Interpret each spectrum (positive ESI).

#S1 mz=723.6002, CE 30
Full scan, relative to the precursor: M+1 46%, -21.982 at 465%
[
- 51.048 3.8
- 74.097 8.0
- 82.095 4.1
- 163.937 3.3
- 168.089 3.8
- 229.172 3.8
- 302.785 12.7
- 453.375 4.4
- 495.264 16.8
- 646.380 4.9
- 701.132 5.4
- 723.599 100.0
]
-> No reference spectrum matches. No confident formula. Elutes at 16.7 min.

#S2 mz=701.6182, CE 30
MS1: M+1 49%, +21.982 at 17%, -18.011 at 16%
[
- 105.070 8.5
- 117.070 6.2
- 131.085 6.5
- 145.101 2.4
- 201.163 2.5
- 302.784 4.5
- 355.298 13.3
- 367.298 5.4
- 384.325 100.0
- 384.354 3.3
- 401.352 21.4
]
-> Best ion formula, uncertain: C44H81N2O4+. Likely class: Fatty Acyls. (p = 0.67). Elutes at 16.7 min.
Annotated peaks: 105.070 = C8H9+; 117.070 = C9H9+; 131.085 = C10H11+
Candidates for C44H80N2O4 [M+H]+, with the chance of each: CCCCCCC(O)CCCCCCCCCCC(=O)NCc1cccc(CNC(=O)CCCCCCCCCCC(O)CCCCCC)c1, p=50%; something else, p=50%

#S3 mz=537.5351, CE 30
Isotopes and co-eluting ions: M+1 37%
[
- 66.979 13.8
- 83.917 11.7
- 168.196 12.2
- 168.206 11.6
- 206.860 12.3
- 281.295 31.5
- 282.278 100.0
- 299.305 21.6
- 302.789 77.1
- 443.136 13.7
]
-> Best ion formula, uncertain: C34H69N2O2+. Elutes at 16.7 min.

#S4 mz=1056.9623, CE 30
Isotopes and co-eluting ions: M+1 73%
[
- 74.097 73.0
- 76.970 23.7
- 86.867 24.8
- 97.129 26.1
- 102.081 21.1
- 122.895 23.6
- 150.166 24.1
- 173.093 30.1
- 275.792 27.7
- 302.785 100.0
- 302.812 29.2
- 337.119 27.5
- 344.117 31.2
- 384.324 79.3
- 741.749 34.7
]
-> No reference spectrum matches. No confident formula. Elutes at 16.7 min.

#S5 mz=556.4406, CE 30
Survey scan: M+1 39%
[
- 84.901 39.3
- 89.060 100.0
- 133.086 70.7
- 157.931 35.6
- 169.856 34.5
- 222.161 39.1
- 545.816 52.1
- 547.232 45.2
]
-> Best ion formula, uncertain: C28H62NO9+. (p = 0.65). Elutes at 16.7 min.
Annotated peaks: 89.060 = C4H9O2+; 133.086 = C6H13O3+; 222.161 = C14H22O2+•
Candidates for C28H58O9 [M+NH4]+, with the chance of each: Octaethylene glycol monododecyl ether, CCCCCCCCCCCCOCCOCCOCCOCCOCCOCCOCCOCCO, p=49%; something else, p=51%

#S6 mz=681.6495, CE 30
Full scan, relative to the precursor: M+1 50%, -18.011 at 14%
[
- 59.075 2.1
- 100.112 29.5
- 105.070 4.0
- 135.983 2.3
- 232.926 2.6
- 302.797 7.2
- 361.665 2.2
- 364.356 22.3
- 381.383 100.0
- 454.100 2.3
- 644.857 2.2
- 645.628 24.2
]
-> The ion is C42H85N2O4+. Elutes at 16.8 min.

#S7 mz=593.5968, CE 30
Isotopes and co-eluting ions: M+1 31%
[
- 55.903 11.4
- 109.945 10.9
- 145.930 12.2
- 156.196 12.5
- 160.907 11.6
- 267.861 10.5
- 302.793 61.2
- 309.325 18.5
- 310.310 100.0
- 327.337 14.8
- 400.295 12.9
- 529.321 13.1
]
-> Best ion formula, uncertain: C38H77N2O2+. Much of the strong signal is not assigned to this ion. Elutes at 16.8 min.

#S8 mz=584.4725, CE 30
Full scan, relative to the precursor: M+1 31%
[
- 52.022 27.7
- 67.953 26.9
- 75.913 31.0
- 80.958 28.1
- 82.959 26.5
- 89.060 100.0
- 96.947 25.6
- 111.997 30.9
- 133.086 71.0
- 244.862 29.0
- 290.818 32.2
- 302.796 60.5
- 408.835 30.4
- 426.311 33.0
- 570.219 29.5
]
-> Likely formula C30H62O9 ([M+NH4]+, ion C30H66NO9+). Much of the strong signal is not assigned to this ion. Elutes at 16.8 min.

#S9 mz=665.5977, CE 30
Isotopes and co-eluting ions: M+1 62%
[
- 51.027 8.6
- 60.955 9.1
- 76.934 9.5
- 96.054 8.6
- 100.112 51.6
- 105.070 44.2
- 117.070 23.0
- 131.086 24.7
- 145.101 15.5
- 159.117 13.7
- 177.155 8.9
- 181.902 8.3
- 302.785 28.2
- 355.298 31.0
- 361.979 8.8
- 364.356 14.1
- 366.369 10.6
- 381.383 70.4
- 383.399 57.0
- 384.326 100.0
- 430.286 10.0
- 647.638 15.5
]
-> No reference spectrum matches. No confident formula. Elutes at 16.8 min.

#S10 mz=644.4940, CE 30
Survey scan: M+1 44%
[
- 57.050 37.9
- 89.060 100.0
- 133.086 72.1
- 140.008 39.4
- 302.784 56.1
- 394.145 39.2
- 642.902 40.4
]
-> Best ion formula, uncertain: C32H70NO11+. Much of the strong signal is not assigned to this ion. Elutes at 16.8 min.

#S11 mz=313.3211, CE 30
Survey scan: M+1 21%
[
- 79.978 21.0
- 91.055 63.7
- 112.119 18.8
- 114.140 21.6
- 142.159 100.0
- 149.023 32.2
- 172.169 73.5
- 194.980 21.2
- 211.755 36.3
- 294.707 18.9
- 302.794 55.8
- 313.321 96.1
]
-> Best ion formula, uncertain: C19H41N2O+. The call may need more than this one scan. (p = 0.83). Elutes at 16.8 min.
Annotated peaks: 91.055 = C7H7+; 142.159 = C9H20N+ (loss of C10H21NO); 172.169 = C10H22NO+ (loss of C9H19N); 313.321 = precursor
Candidates for C19H40N2O [M+H]+, with the chance of each: CCCCCCCCNCCC(=O)NCCCCCCCC (in silico), p=11%; something else, p=89%

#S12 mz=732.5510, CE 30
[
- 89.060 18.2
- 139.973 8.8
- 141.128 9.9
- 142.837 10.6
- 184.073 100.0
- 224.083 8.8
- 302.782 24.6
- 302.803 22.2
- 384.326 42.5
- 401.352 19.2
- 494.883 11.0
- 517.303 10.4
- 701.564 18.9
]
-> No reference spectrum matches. Formula candidates: C40H79NO8P+, score 0.31. The spectrum may be mixed. Elutes at 16.8 min.

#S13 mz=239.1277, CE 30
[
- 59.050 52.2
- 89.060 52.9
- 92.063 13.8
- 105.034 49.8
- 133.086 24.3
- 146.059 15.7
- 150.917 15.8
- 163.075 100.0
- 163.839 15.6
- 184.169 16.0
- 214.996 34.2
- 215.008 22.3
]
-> Best ion formula, uncertain: C13H19O4+. The call may need more than this one scan. (p = 0.84) The spectrum may be mixed. Elutes at 16.8 min.
Annotated peaks: 59.050 = C3H7O+ (loss of C10H12O3); 89.060 = C4H9O2+ (loss of C9H10O2); 105.034 = C7H5O+ (loss of C6H14O3); 133.086 = C6H13O3+ (loss of C7H6O); 163.075 = C10H11O2+ (loss of C3H8O2)

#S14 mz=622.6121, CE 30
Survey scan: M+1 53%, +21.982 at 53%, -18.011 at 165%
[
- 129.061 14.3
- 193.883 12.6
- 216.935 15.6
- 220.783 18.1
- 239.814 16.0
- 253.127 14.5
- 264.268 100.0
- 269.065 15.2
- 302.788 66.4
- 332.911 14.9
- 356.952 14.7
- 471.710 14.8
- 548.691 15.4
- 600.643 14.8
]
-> Best ion formula, uncertain: C40H80NO3+. Much of the strong signal is not assigned to this ion. Elutes at 16.8 min.

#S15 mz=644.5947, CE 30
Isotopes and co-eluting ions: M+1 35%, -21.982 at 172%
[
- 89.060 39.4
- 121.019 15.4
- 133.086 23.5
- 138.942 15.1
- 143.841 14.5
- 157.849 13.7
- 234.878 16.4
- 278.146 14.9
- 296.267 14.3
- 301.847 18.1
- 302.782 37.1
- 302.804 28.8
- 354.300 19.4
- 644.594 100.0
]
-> Best ion formula, uncertain: C40H79NNaO3+. This ion alone may not settle the call. Elutes at 16.8 min.

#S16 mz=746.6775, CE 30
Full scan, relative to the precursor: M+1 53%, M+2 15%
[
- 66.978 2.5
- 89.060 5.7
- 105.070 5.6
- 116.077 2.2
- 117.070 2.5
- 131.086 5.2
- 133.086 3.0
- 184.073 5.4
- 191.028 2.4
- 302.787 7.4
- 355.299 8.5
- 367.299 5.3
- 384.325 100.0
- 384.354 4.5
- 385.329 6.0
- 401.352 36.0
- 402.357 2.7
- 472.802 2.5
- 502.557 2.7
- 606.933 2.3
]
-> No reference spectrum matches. No confident formula. Elutes at 16.8 min.

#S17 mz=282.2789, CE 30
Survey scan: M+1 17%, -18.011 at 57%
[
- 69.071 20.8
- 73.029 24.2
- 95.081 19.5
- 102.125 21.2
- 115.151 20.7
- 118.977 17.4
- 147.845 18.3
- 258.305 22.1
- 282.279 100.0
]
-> Best ion formula, uncertain: C18H36NO+. May be an in-source fragment. Much of the strong signal is not assigned to this ion. Elutes at 16.9 min.

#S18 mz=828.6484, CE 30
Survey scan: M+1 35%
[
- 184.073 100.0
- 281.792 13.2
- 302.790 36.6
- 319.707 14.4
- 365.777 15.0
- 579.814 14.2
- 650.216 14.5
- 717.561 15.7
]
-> The ion is C47H91NO8P+. Likely class: Glycerophospholipids. A better scan would help confirm this. (p = 0.94). Elutes at 16.9 min.
Annotated peaks: 184.073 = C5H15NO4P+; 717.561 = C44H78O5P+ (loss of C3H13NO3)

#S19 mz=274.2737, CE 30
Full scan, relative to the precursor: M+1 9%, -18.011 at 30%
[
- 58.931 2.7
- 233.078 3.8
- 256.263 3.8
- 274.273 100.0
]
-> Best ion formula, uncertain: C16H36NO2+. Elutes at 16.9 min.

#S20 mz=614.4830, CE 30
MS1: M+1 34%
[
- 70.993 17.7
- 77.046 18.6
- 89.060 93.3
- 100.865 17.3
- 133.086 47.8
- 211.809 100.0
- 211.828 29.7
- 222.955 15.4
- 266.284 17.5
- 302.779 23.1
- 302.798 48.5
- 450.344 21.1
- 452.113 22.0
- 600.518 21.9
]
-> Best ion formula, uncertain: C31H68NO10+. Much of the strong signal is not assigned to this ion. Elutes at 16.9 min.

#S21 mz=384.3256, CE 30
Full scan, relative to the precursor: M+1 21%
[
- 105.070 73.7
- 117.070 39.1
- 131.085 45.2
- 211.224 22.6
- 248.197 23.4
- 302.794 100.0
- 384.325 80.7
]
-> The ion is C26H42NO+. A better scan would help confirm this. (p = 0.93). Elutes at 16.9 min.
Annotated peaks: 105.070 = C8H9+; 117.070 = C9H9+; 131.085 = C10H11+; 384.325 = precursor

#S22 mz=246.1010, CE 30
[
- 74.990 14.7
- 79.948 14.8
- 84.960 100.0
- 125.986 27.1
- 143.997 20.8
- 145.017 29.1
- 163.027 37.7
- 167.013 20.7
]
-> Reads as calcium adduct ion (CaC9H20NO4+). (p = 0.85). Elutes at 16.9 min.

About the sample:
Instrument: Thermo Q Exactive HF-X Orbitrap
Study design: Hep3B liver cells expressing wild type or I148M mutant PNPLA3 were grown with or without oleic acid to study effects on the cellular lipidome. The design crosses genotype with oleic acid supplementation, with three biological replicates and technical injections each.
Method: data-dependent MS2, positive mode
Run type: pooled QC
This injection: material: Hep3B Cells; chromatography: Reversed phase; Thermo Accucore C30 (150 x 2.1mm,2.6um)
Data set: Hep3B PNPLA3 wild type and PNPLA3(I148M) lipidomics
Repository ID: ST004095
